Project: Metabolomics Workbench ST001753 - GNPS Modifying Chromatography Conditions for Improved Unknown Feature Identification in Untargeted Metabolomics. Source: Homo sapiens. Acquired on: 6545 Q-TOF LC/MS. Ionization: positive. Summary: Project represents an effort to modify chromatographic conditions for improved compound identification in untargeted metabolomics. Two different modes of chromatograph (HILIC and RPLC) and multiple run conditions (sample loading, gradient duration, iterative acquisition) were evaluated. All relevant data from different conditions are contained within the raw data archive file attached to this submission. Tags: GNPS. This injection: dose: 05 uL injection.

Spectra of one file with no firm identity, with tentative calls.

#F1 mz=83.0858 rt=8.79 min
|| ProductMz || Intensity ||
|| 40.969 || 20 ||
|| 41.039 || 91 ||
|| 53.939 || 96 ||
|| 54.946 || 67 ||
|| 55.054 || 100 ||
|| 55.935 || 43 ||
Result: Ion formula C6H11+; adduct and structure open. Some main peaks are unassigned, so the spectrum may be mixed.

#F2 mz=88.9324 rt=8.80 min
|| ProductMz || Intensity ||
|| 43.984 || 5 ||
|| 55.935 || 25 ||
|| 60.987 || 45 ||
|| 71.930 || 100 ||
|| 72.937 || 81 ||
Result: Reads as inorganic or metal-containing ion. (p = 0.80)

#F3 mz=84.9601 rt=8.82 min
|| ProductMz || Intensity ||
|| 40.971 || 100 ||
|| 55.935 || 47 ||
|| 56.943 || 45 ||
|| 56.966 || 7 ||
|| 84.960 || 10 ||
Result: Reads as inorganic or metal-containing ion. (p = 0.80)

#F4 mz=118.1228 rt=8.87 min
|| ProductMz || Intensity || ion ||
|| 44.050 || 93 || C2H6N+ loss of C4H10O ||
|| 45.034 || 46 || C2H5O+ loss of C4H11N ||
|| 46.065 || 8 || C2H8N+ loss of C4H8O ||
|| 58.066 || 94 || C3H8N+ loss of C3H8O ||
|| 59.073 || 100 ||  ||
|| 71.930 || 8 ||  ||
|| 72.081 || 60 || C4H10N+ loss of C2H6O ||
|| 72.937 || 17 ||  ||
|| 74.097 || 26 || C4H12N+ loss of C2H4O ||
|| 76.934 || 3 ||  ||
|| 100.112 || 38 || C6H14N+ loss of H2O ||
|| 118.122 || 15 || C6H16NO+ precursor ||
Result: Likely N,N-Diethylethanolamine, CCN(CC)CCO (C6H15NO, [M+H]+). (p = 0.80).
Possible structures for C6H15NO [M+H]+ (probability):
  0.80 N,N-Diethylethanolamine, CCN(CC)CCO
  0.20 not listed

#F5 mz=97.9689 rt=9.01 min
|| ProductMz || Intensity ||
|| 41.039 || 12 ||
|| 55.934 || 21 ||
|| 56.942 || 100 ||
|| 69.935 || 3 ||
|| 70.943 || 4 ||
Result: Reads as inorganic or metal-containing ion. (p = 0.80)

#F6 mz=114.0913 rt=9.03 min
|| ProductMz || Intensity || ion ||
|| 41.039 || 7 || C3H5+ loss of C3H7NO ||
|| 43.055 || 5 || C3H7+ loss of C3H5NO ||
|| 44.014 || 13 || CH2NO+ loss of C5H10 ||
|| 44.050 || 9 || C2H6N+ loss of C4H6O ||
|| 53.940 || 10 ||  ||
|| 55.019 || 5 || C3H3O+ loss of C3H9N ||
|| 55.054 || 11 || C4H7+ loss of C2H5NO ||
|| 55.936 || 6 ||  ||
|| 57.034 || 6 || C3H5O+ loss of C3H7N ||
|| 57.935 || 6 ||  ||
|| 58.029 || 41 || C2H4NO+ loss of C4H8 ||
|| 58.065 || 6 || C3H8N+ loss of C3H4O ||
|| 69.070 || 14 || C5H9+ loss of CH3NO ||
|| 70.065 || 41 || C4H8N+ loss of C2H4O ||
|| 72.937 || 100 ||  ||
|| 79.054 || 4 || C6H7+ loss of H2O + NH3 ||
|| 84.081 || 4 ||  ||
|| 86.098 || 3 ||  ||
|| 114.092 || 67 || C6H12NO+ precursor ||
Result: C6H12NO+; most likely C6H11NO as [M+H]+. No structure assigned. (p = 0.79)

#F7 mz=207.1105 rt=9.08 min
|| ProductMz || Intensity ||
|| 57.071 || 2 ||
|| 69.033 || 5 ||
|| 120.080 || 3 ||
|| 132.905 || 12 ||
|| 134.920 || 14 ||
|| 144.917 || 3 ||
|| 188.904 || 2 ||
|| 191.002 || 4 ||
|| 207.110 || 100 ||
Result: Ion formula C9H16N2NaO2+; adduct and structure open. This ion alone may not settle the call.

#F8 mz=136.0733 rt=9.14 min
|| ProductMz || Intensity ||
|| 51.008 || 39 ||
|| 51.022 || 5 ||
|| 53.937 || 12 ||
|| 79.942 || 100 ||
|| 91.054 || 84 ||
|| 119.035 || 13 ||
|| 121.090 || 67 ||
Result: By mass alone: 91.054 C7H7+. Often a marker: 91.054 (benzyl or tropylium); isomers are possible. No confident formula. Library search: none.
